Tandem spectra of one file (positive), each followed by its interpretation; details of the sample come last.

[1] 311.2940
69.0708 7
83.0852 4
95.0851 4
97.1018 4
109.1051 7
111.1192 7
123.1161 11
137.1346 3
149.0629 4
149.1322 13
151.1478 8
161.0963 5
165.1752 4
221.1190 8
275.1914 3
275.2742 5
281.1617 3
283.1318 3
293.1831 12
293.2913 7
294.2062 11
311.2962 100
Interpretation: The ion is C20H39O2+. tR 1.7 min.

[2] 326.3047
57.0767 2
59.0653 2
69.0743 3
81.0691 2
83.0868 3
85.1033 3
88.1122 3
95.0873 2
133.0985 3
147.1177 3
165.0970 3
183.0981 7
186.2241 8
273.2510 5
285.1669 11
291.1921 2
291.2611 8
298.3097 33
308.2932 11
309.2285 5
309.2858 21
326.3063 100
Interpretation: The ion is C20H40NO2+. tR 1.7 min.

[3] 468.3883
89.0593 6
133.0860 10
177.1137 7
257.2538 3
283.1752 34 C12H27O7+
409.2311 2
451.3677 41
468.3919 100 precursor
Interpretation: The ion is C24H54NO7+. Class: Organooxygen compounds. A better scan would help confirm this. Estimated probability 0.94. tR 1.8 min.

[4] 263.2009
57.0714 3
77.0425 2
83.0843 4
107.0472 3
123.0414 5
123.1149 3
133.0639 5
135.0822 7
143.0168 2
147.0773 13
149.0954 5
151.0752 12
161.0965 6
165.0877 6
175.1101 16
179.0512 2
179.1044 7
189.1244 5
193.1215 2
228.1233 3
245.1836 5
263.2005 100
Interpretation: The ion is C17H27O2+. A better scan would help confirm this. tR 1.8 min.

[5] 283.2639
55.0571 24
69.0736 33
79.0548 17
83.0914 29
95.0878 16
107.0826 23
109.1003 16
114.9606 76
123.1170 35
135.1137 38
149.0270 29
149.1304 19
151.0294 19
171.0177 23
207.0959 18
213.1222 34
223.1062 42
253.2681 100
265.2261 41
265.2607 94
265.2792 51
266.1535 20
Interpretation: The ion is C18H35O2+. A better scan would help confirm this. tR 1.8 min.

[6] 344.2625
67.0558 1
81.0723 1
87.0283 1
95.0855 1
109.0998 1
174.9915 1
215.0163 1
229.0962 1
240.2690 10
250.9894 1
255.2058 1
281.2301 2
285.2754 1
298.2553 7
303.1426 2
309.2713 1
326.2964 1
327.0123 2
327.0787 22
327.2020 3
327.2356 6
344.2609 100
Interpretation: C19H38NO2S+; most likely C19H37NO2S as [M+H]+. No structure assigned. tR 1.8 min.

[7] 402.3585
283.2624 80 C18H35O2+
343.1954 21
402.3582 100 precursor
Interpretation: Ion formula probably C23H48NO4+. Estimated probability 0.51. tR 1.9 min.

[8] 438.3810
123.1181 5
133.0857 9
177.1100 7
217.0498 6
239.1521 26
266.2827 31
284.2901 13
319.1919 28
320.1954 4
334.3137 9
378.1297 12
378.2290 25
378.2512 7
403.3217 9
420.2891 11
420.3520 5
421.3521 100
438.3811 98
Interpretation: The ion is C23H52NO6+. A better scan would help confirm this. tR 1.9 min.

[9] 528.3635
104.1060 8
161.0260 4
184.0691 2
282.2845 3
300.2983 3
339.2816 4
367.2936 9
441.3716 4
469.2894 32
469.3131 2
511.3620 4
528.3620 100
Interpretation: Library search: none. No confident formula. Losses from the precursor: C3H9N to 469.2894. Small ions: 104.1060 C5H14NO+. Commonly read as 104.1060 (choline), though other structures fit. tR 1.9 min.

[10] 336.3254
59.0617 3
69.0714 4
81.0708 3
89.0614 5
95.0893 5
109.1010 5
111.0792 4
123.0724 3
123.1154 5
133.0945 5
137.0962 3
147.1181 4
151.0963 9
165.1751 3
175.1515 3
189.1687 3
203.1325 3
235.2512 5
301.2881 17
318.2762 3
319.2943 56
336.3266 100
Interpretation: The ion is C22H42NO+. A better scan would help confirm this. tR 1.9 min.

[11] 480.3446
308.2937 9 C20H38NO+
339.2898 100 C21H39O3+
419.2548 7
462.2993 35
Interpretation: Ion formula probably C24H51NO6P+. Estimated probability 0.57. tR 1.9 min.

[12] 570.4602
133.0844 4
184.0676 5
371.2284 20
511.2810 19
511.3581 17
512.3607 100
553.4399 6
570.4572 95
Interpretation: Ion formula probably C29H64NO9+. A better scan would help confirm this. tR 1.9 min.

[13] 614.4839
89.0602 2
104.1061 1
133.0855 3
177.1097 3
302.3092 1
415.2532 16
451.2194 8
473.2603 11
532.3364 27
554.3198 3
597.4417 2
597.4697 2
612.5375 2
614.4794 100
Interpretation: Ion formula probably C31H68NO10+. A better scan would help confirm this. tR 1.9 min.

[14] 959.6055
339.2874 7 C21H39O3+
419.2661 2
462.3029 11
480.3086 49
532.3426 2
959.6099 100 precursor
Interpretation: Ion formula probably C46H93N2O14P2+. Class: Glycerophospholipids. Estimated probability 0.85. tR 1.9 min.

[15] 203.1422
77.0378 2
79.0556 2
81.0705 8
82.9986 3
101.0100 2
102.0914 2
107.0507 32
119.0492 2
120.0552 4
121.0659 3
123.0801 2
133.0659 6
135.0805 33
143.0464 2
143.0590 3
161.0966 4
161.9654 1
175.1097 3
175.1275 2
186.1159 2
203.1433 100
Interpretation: The ion is C14H19O+. A better scan would help confirm this. tR 2.0 min.

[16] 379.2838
119.0849 2 C9H11+
131.0866 2 C10H11+
133.1021 2 C10H13+
145.1019 2 C11H13+
157.1013 2 C12H13+
171.1171 3 C13H15+
175.1088 2
175.1482 2 C13H19+
185.1313 2 C14H17+
189.1663 3
203.1788 5 C15H23+
204.0797 3
232.0753 17
245.2254 4 C18H29+
250.0858 21
259.2442 2
269.2267 11 C20H29+
287.2382 24 C20H31O+
305.2489 4 C20H33O2+
361.2723 8 C23H37O3+
362.2135 3
379.2848 100 precursor
Interpretation: Tentatively the lipid MG 20:4 (C23H38O4, [M+H]+). Estimated probability 0.63. tR 2.1 min.

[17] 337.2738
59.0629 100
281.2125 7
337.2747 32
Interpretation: Ion formula probably C21H37O3+. This ion alone may not settle the call. tR 2.2 min.

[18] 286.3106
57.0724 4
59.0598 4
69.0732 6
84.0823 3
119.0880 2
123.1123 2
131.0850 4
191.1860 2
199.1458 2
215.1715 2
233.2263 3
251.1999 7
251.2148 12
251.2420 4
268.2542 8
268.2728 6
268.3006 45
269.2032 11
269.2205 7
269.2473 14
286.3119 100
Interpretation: Tentatively the lipid SPB 18:0;O (C18H39NO, [M+H]+). tR 2.2 min.

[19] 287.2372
95.0865 3 C7H11+
107.0478 15
109.1010 5 C8H13+
121.0616 4
133.0640 6 C9H9O+
133.1049 3
135.0797 25 C9H11O+
147.0795 5 C10H11O+
149.0982 5
157.1069 3
161.0962 8 C11H13O+
163.1127 4 C11H15O+
175.1115 6 C12H15O+
189.1264 4 C13H17O+
203.1407 9
217.1514 4
231.1715 6
243.2160 3
245.1505 4
269.2271 4 C20H29+
269.3022 9
287.2367 100 precursor
Interpretation: C20H31O+; most likely C20H30O as [M+H]+. No structure assigned. Estimated probability 0.82. tR 2.2 min.

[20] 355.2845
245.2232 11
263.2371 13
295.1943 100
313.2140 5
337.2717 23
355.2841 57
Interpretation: The ion is C21H39O4+. A better scan would help confirm this. Some main peaks are unassigned, so the spectrum may be mixed. tR 2.2 min.

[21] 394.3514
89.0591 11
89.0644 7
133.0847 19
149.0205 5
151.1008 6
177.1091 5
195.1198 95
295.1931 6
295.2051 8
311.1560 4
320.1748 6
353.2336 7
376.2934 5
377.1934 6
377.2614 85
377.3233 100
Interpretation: The ion is C21H48NO5+. A better scan would help confirm this. tR 2.2 min.

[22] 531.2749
119.0853 26 C9H11+
133.0634 8
253.1041 2
263.1228 3
307.1208 2
397.1942 2 C31H25+
397.2138 4 C28H29O2+
411.1852 7
472.2758 6
472.3049 3
531.2775 100 precursor
Interpretation: Ion formula probably C33H39O6+. This ion alone may not settle the call. Estimated probability 0.76. tR 2.2 min.

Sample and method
Organism or sample type: Mus musculus
Treatment: high-fat diet, diet reversed to control
Strain: C57BL/6
Material: sciatic nerve
Time: 24 weeks of age
Title: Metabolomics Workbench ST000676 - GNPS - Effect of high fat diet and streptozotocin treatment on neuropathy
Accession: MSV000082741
